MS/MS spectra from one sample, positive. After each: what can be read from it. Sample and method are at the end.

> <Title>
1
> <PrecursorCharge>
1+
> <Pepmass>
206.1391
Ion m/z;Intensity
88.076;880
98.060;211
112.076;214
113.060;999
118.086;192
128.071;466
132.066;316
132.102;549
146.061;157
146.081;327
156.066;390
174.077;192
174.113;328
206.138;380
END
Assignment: Small ions: 174.113 C8H16NO3+, 146.081 C6H12NO3+, 132.102 C6H14NO2+, 132.066 C5H10NO3+, 118.086 C5H12NO2+, 88.076 C4H10NO+. Eluted at 96 s.

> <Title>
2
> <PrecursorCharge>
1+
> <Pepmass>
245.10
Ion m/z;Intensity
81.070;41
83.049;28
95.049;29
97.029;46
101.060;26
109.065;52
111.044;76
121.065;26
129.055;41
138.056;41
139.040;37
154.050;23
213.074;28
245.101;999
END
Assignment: Small ions: 121.065 C8H9O+, 109.065 C7H9O+, 101.060 C5H9O2+, 95.049 C6H7O+, 83.049 C5H7O+, 81.070 C6H9+. Eluted at 96 s.

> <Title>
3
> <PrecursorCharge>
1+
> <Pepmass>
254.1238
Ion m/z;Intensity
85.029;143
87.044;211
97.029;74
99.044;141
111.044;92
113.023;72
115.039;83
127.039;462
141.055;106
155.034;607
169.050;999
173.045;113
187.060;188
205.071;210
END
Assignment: Small ions: 87.044 C4H7O2+. Eluted at 95 s.

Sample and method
Source given for the study: environmental samples
MS platform: Q Exactive
Preparation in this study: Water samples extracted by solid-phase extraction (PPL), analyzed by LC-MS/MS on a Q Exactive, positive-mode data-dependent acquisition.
Setting: coral reef, Moorea
Extract: solid-phase extraction (PPL)
Material: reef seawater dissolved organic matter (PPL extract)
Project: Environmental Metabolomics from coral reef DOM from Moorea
